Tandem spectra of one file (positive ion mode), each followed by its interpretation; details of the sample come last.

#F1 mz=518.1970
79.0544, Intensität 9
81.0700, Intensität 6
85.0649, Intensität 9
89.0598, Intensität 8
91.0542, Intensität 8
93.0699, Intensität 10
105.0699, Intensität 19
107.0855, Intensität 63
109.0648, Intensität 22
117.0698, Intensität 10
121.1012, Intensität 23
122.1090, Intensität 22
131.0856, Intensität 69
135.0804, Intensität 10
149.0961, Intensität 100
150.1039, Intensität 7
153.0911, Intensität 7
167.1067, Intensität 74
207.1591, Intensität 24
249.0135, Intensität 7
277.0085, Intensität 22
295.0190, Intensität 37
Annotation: Low-mass fragments fit 167.1067 C10H15O2+, 153.0911 C9H13O2+, 149.0961 C10H13O+, 135.0804 C9H11O+, 131.0856 C10H11+, 121.1012 C9H13+, 117.0698 C9H9+, 109.0648 C7H9O+, 107.0855 C8H11+, 105.0699 C8H9+, 93.0699 C7H9+, 91.0542 C7H7+, 89.0598 C4H9O2+, 85.0649 C5H9O+, 81.0700 C6H9+, 79.0544 C6H7+. No formula scored well. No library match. It comes off at 10.6 min.

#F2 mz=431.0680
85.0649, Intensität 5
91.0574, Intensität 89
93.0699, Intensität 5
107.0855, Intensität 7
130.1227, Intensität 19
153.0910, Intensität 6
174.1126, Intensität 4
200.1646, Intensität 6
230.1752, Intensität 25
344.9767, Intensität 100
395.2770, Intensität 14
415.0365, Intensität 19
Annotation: Low-mass fragments fit 153.0910 C9H13O2+, 130.1227 C7H16NO+, 107.0855 C8H11+, 85.0649 C5H9O+. No formula scored well. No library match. It comes off at 10.6 min.

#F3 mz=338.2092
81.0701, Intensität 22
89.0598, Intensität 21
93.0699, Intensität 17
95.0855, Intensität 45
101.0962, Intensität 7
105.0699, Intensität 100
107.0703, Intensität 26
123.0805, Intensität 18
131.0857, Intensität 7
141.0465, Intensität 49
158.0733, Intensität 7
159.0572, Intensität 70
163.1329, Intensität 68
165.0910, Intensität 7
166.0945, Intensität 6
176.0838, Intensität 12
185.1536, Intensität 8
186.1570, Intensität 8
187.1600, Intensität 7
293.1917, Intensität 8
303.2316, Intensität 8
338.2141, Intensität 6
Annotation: Low-mass fragments fit 165.0910 C10H13O2+, 163.1329 C8H19O3+, 131.0857 C10H11+, 123.0805 C8H11O+, 107.0703 C4H11O3+, 105.0699 C8H9+, 101.0962 C6H13O+, 95.0855 C7H11+, 93.0699 C7H9+, 89.0598 C4H9O2+, 81.0701 C6H9+. No formula scored well. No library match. It comes off at 10.6 min.

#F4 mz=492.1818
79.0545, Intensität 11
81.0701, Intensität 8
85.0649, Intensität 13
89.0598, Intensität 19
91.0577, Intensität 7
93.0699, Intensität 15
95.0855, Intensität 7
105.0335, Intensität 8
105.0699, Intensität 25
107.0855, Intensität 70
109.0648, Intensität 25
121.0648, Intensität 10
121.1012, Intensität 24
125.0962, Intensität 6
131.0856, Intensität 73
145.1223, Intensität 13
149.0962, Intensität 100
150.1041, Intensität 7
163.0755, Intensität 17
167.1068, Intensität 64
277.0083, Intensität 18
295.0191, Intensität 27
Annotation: Low-mass fragments fit 167.1068 C10H15O2+, 149.0962 C10H13O+, 145.1223 C8H17O2+, 131.0856 C10H11+, 125.0962 C8H13O+, 121.1012 C9H13+, 121.0648 C8H9O+, 109.0648 C7H9O+, 107.0855 C8H11+, 105.0699 C8H9+, 95.0855 C7H11+, 93.0699 C7H9+, 89.0598 C4H9O2+, 85.0649 C5H9O+, 81.0701 C6H9+, 79.0545 C6H7+. No formula scored well. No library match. It comes off at 10.7 min.

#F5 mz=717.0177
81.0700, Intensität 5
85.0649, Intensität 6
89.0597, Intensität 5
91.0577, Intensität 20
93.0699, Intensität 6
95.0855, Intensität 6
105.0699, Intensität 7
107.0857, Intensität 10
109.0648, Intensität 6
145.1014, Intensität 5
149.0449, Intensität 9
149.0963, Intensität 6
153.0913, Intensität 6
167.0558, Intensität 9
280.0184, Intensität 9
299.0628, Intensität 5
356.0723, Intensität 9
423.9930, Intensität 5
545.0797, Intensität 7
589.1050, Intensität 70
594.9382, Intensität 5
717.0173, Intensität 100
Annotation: Low-mass fragments fit 153.0913 C9H13O2+, 149.0963 C10H13O+, 149.0449 C5H9O5+, 145.1014 C11H13+, 109.0648 C7H9O+, 107.0857 C8H11+, 105.0699 C8H9+, 95.0855 C7H11+, 93.0699 C7H9+, 89.0597 C4H9O2+, 85.0649 C5H9O+, 81.0700 C6H9+. No formula scored well. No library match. It comes off at 10.7 min.

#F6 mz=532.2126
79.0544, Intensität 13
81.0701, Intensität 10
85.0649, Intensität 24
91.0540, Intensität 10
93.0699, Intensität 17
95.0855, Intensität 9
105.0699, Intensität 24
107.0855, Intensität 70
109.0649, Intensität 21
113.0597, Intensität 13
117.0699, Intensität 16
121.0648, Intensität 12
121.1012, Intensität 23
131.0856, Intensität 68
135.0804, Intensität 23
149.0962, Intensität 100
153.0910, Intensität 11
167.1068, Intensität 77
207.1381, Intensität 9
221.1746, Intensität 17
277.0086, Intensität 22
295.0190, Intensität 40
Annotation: Low-mass fragments fit 167.1068 C10H15O2+, 153.0910 C9H13O2+, 149.0962 C10H13O+, 135.0804 C9H11O+, 131.0856 C10H11+, 121.1012 C9H13+, 121.0648 C8H9O+, 117.0699 C9H9+, 113.0597 C6H9O2+, 109.0649 C7H9O+, 107.0855 C8H11+, 105.0699 C8H9+, 95.0855 C7H11+, 93.0699 C7H9+, 91.0540 C7H7+, 85.0649 C5H9O+, 81.0701 C6H9+, 79.0544 C6H7+. Formula candidates: C34H30NO5+ 0.33; C22H34N3O12+ 0.12. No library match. It comes off at 10.7 min.

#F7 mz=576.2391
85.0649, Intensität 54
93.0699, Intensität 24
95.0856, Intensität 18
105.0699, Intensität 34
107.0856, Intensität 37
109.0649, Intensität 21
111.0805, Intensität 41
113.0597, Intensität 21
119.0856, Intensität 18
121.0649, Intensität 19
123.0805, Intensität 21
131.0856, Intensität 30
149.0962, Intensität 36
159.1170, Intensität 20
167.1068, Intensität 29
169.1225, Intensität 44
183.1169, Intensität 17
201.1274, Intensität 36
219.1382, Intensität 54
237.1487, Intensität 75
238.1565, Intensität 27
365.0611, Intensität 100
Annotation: Low-mass fragments fit 169.1225 C10H17O2+, 167.1068 C10H15O2+, 159.1170 C12H15+, 149.0962 C10H13O+, 131.0856 C10H11+, 123.0805 C8H11O+, 121.0649 C8H9O+, 119.0856 C9H11+, 113.0597 C6H9O2+, 111.0805 C7H11O+, 109.0649 C7H9O+, 107.0856 C8H11+, 105.0699 C8H9+, 95.0856 C7H11+, 93.0699 C7H9+, 85.0649 C5H9O+. No formula scored well. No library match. It comes off at 10.8 min.

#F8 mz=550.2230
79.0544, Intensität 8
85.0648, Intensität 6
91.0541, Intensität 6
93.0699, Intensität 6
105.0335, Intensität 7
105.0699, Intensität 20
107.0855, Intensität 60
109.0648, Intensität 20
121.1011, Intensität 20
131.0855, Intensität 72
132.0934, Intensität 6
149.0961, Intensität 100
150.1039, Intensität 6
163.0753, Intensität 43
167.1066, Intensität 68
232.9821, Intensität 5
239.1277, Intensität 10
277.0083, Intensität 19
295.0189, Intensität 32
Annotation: Low-mass fragments fit 149.0961 C10H13O+, 131.0855 C10H11+, 121.1011 C9H13+, 109.0648 C7H9O+, 107.0855 C8H11+, 105.0699 C8H9+, 93.0699 C7H9+, 91.0541 C7H7+, 85.0648 C5H9O+, 79.0544 C6H7+. No formula scored well. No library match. It comes off at 10.8 min.

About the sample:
Source given for the study: environmental samples
Mass spectrometer: Q Exactive
Study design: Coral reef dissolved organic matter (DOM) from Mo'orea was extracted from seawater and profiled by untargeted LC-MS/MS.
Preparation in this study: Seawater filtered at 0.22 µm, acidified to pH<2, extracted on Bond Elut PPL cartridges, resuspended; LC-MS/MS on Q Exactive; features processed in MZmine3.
Method: Q Exactive LC-MS/MS, PPL extract
Setting: coral reef, Mo'orea
Material: seawater DOM (PPL extract)
Title: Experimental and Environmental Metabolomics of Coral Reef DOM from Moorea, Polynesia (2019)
